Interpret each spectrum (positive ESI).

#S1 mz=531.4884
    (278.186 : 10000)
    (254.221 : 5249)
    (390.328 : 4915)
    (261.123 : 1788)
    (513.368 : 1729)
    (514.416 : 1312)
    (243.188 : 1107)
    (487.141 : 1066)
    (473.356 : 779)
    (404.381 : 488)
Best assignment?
Ion formula probably C34H63N2O2+. This scan alone may not settle the call. Some main peaks are unassigned, so the spectrum may be mixed. Eluted at 1170 s.

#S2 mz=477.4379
    (250.214 : 10000) C14H29NNaO+
    (419.254 : 3494)
    (233.094 : 1041)
    (218.994 : 1016)
    (144.931 : 916)
    (176.030 : 859)
    (459.358 : 849)
    (335.697 : 749)
What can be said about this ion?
Ion formula probably C28H58N2NaO2+. This ion alone may not settle the call. Eluted at 1090 s.

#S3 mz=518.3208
    (459.248 : 10000) C21H41NaO7P+ loss of C3H9N
    (104.107 : 4109) C5H14NO+
    (146.982 : 1229) C2H5NaO4P+
    (313.274 : 894) C19H37O3+
    (518.326 : 369) C24H50NNaO7P+ (precursor)
Best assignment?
Probably LPC 16:0, C24H50NO7P, as [M+Na]+. Eluted at 1127 s.

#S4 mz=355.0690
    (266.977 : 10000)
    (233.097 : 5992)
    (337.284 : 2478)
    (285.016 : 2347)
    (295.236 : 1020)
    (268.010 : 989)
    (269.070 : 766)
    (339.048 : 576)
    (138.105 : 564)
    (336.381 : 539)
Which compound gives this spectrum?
Reads as siloxane background ion. This scan alone may not settle the call. Eluted at 1213 s.

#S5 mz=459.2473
    (459.247 : 10000) C21H41NaO7P+ (precursor)
    (146.982 : 1564) C2H5NaO4P+
    (313.273 : 1096) C19H37O3+
    (415.221 : 149) C19H37NaO6P+ loss of C2H4O
    (403.203 : 124)
    (335.254 : 72) C19H36NaO3+
    (314.281 : 54)
Which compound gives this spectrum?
[M+Na]+ of C21H41O7P; a weak lead is C=COP(=O)(O)OCC(O)COC(=O)CCCCCCCCCCCCCCC or something close to it. Likely class: Glycerophospholipids. Eluted at 1142 s.
Candidates for C21H41O7P [M+Na]+, with the chance of each: C=COP(=O)(O)OCC(O)COC(=O)CCCCCCCCCCCCCCC, p=0.25; CCCCCCCCCCCCCCCC(=O)OCC(O)COP1(=O)OCCO1 (in silico), p=0.10; not listed, p=0.65

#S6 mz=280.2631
    (280.263 : 10000) C18H34NO+ (precursor)
    (263.237 : 8003) C18H31O+ loss of NH3
    (245.226 : 6201) C18H29+ loss of H2O + NH3
    (109.101 : 1736) C8H13+
    (95.085 : 1558) C7H11+
    (123.117 : 1125) C9H15+
    (165.164 : 975) C12H21+
    (149.132 : 973) C11H17+
    (161.132 : 972)
    (121.101 : 900) C9H13+
Which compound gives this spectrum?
Tentatively the lipid FA 18:2 amide (C18H33NO, [M+H]+). Eluted at 1215 s.

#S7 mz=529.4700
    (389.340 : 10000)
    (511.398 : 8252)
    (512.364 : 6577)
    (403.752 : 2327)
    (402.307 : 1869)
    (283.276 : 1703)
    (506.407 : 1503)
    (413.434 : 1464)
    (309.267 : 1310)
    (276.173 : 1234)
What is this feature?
Ion formula probably C32H62N2NaO2+. This ion alone may not settle the call. Eluted at 1171 s.

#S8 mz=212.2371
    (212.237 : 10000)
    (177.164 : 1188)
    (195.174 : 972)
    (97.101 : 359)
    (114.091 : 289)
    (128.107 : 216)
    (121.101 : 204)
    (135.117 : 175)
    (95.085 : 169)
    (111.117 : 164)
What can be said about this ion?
Fragments with one fitting formula: 111.117 C8H15+, 97.101 C7H13+. Eluted at 1177 s.

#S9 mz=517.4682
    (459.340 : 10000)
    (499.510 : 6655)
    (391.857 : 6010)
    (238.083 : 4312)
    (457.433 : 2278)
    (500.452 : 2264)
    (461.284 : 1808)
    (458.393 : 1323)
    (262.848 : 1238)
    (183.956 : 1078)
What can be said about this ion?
Ion formula probably C31H62N2NaO2+. This ion alone may not settle the call. Eluted at 1208 s.

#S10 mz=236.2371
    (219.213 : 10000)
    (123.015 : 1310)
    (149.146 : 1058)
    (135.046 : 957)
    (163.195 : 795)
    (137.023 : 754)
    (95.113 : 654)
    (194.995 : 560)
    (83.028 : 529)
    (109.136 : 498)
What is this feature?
Ion formula probably C16H30N+. This scan alone may not settle the call. Eluted at 1184 s.

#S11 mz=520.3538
    (475.331 : 10000) C29H48O3P+ loss of CH3NO
    (419.317 : 1316)
    (461.357 : 332)
Best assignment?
Tentatively bis(2,4-ditert-butylphenyl) ethyl phosphate, CCOP(=O)(Oc1ccc(C(C)(C)C)cc1C(C)(C)C)Oc1ccc(C(C)(C)C)cc1C(C)(C)C (C30H47O4P, [M+NH4]+). This scan alone may not settle the call. Eluted at 1155 s.
Candidates for C30H47O4P [M+NH4]+, with the chance of each: bis(2,4-ditert-butylphenyl) ethyl phosphate, CCOP(=O)(Oc1ccc(C(C)(C)C)cc1C(C)(C)C)Oc1ccc(C(C)(C)C)cc1C(C)(C)C, p=0.58; not listed, p=0.42

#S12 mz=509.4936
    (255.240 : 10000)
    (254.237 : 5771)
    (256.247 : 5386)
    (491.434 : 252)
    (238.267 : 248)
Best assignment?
Ion formula probably C32H63N2O2+. The selected precursor is its M+2 isotope peak. Eluted at 1174 s.

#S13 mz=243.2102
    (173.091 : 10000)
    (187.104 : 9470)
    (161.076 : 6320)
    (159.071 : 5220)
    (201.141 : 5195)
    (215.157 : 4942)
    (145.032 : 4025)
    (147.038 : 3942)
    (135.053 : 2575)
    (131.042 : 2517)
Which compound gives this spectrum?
Ion formula C18H27+; adduct and structure open. This scan alone may not settle the call. Some main peaks are unassigned, so the spectrum may be mixed. Eluted at 1145 s.

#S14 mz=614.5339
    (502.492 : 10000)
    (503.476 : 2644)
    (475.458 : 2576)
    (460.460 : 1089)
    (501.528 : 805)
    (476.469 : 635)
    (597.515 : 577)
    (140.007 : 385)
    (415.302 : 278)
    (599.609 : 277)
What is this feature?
Reads as inorganic or metal-containing ion. This scan alone may not settle the call. Eluted at 1161 s.

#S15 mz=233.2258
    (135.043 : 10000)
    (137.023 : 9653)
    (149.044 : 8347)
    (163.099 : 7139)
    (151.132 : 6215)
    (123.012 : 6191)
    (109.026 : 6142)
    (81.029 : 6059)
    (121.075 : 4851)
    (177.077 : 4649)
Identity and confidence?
Ion formula C17H29+; adduct and structure open. This scan alone may not settle the call. Some main peaks are unassigned, so the spectrum may be mixed. Eluted at 1122 s.

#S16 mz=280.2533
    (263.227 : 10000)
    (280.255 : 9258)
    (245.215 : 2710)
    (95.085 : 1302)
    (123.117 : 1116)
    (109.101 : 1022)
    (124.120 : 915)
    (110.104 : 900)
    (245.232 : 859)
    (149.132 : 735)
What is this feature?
Neutral losses: NH3 to 263.227. Eluted at 1087 s.

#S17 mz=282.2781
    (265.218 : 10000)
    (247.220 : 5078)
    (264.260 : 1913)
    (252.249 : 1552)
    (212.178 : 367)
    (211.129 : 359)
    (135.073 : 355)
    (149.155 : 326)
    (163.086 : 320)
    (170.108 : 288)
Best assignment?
Ion formula probably C18H36NO+. Eluted at 1188 s.

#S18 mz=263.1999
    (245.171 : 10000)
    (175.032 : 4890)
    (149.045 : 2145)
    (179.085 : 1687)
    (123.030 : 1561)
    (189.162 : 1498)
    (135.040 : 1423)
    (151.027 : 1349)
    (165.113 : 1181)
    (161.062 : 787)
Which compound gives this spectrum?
Ion formula C17H27O2+; adduct and structure open. This scan alone may not settle the call. Some main peaks are unassigned, so the spectrum may be mixed. Eluted at 1142 s.

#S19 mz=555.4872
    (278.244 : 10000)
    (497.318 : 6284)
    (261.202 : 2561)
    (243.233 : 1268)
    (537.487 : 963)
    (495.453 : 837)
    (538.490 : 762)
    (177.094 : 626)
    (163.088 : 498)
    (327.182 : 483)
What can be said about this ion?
Ion formula probably C36H63N2O2+. This ion alone may not settle the call. Some main peaks are unassigned, so the spectrum may be mixed. Eluted at 1147 s.

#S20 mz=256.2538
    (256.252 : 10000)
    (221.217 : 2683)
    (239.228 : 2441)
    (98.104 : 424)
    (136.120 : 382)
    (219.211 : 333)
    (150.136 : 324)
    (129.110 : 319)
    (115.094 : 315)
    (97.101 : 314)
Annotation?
Neutral losses: NH3 to 239.228, H2O + NH3 to 221.217. Eluted at 1172 s.

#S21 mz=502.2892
    (459.249 : 10000) C21H41NaO7P+ loss of C2H5N
    (163.877 : 1018)
    (389.268 : 584)
    (485.335 : 521)
    (484.332 : 470)
    (348.364 : 329)
    (363.354 : 286)
    (140.029 : 267)
    (441.357 : 227)
    (460.245 : 216)
Annotation?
Probably LPE 18:1, C23H46NO7P, as [M+Na]+. Eluted at 1192 s.

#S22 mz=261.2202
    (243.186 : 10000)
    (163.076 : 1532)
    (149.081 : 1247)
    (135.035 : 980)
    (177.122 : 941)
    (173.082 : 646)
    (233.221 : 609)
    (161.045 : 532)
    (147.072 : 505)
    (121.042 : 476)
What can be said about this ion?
Ion formula C18H29O+; adduct and structure open. This scan alone may not settle the call. Some main peaks are unassigned, so the spectrum may be mixed. Eluted at 1204 s.

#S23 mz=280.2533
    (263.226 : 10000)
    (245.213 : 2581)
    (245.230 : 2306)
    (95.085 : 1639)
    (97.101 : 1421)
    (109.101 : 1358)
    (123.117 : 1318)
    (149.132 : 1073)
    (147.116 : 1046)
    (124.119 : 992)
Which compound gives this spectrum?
Neutral losses: NH3 to 263.226. Eluted at 1148 s.

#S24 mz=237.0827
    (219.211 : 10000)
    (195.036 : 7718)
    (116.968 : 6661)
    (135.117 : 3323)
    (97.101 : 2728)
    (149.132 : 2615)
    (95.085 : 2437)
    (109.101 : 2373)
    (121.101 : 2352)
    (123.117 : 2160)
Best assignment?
Neutral losses: C3H6 to 195.036. Eluted at 1164 s.

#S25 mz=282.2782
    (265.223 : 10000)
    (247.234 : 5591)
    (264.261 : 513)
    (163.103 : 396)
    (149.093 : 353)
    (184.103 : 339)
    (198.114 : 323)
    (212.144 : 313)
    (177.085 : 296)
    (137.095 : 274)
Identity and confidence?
Ion formula probably C18H36NO+. Some main peaks are unassigned, so the spectrum may be mixed. Eluted at 1127 s.

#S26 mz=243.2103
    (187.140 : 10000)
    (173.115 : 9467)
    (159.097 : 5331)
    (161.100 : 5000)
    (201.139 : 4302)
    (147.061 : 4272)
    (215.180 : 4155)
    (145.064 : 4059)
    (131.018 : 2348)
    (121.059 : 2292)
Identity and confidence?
Ion formula probably C18H27+. This ion alone may not settle the call. Some main peaks are unassigned, so the spectrum may be mixed. Eluted at 1084 s.

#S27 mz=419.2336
    (307.109 : 10000) C16H20O4P+
    (363.171 : 8579) C20H28O4P+ loss of C4H8
    (251.047 : 3567) C12H12O4P+
    (163.015 : 1119) C5H8O4P+
    (128.953 : 1089)
    (123.080 : 828) C8H11O+
    (125.000 : 544) C2H6O4P+
    (157.133 : 503)
    (401.338 : 230)
    (140.108 : 207)
What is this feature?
C24H36O4P+; most likely C24H35O4P as [M+H]+. No structure assigned. Likely class: Organic phosphoric acids and derivatives. Eluted at 1157 s.
Candidates for C24H35O4P [M+H]+, with the chance of each: CC(C)(C)c1ccc(OP(=O)(O)Oc2ccccc2C(C)(C)C)c(C(C)(C)C)c1, p=0.08; CCCCOP(=O)(Oc1ccc(C(C)(C)C)cc1)Oc1ccc(C(C)(C)C)cc1 (in silico), p=0.03; CC(C)(C)c1cc(C(C)(C)C)c(OP(=O)(O)Oc2ccccc2)c(C(C)(C)C)c1 (in silico), p=0.03; not listed, p=0.86

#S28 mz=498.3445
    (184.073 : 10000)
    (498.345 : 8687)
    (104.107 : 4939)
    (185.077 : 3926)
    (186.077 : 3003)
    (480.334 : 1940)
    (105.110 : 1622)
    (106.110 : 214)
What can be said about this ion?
Ion formula probably C24H51NO7P+. The selected precursor is its M+2 isotope peak. Eluted at 1133 s.

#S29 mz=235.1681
    (235.169 : 10000) C15H23O2+ (precursor)
    (217.195 : 1276)
    (165.091 : 687) C10H13O2+ loss of C5H10
    (179.107 : 630) C11H15O2+ loss of C4H8
    (151.075 : 514) C9H11O2+ loss of C6H12
    (217.158 : 362) C15H21O+ loss of H2O
    (95.085 : 304) C7H11+
    (109.101 : 292) C8H13+
    (193.020 : 263)
    (123.117 : 262) C9H15+
Which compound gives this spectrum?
C15H23O2+; most likely C15H22O2 as [M+H]+. No structure assigned. Eluted at 1123 s.
Candidates for C15H22O2 [M+H]+, with the chance of each: Valerenic acid, CC(=CC1CCC(C)C2CCC(C)=C12)C(=O)O, p=0.28; not listed, p=0.72

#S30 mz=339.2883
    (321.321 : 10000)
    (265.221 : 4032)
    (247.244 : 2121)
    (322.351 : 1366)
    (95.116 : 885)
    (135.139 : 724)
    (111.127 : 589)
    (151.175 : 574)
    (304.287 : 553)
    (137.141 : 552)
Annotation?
Ion formula C21H39O3+; adduct and structure open. This scan alone may not settle the call. Eluted at 1199 s.

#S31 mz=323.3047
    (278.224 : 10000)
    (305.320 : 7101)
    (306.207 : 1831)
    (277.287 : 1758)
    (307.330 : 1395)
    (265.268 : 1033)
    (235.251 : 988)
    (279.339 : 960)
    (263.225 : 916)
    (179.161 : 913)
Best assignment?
Ion formula probably C20H39N2O+. This scan alone may not settle the call. Eluted at 1153 s.

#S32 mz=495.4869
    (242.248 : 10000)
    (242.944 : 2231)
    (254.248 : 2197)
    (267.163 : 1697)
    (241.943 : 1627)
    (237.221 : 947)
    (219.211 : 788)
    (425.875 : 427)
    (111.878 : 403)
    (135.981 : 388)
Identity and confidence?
Formula candidates: C31H63N2O2+ (score 0.43, explains 46%). Eluted at 1195 s.

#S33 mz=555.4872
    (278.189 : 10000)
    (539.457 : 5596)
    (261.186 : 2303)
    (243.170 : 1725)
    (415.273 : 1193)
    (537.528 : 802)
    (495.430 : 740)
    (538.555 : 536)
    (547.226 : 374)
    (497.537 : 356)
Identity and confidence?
Formula candidates: C36H63N2O2+ (score 0.65, explains 50%). The first would be C36H62N2O2 as [M+H]+. Under C36H63N2O2+: assigned ions: 539.457 C35H59N2O2+, 495.430 C33H55N2O+, 278.189 C20H24N+, 261.186 C17H25O2+. Eluted at 1086 s.

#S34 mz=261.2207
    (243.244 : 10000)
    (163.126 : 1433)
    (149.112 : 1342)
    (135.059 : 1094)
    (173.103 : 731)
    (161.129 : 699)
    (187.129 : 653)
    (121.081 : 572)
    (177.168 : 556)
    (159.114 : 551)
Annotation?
Ion formula C18H29O+; adduct and structure open. This scan alone may not settle the call. Some main peaks are unassigned, so the spectrum may be mixed. Eluted at 1139 s.

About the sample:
Organism: Homo sapiens
Mass spectrometer: LTQ Orbitrap Velos
Method: lipidomics, positive mode
Time: 18 hours
Treatment: mock infection
Material: Calu-3 2B4 cells
Project: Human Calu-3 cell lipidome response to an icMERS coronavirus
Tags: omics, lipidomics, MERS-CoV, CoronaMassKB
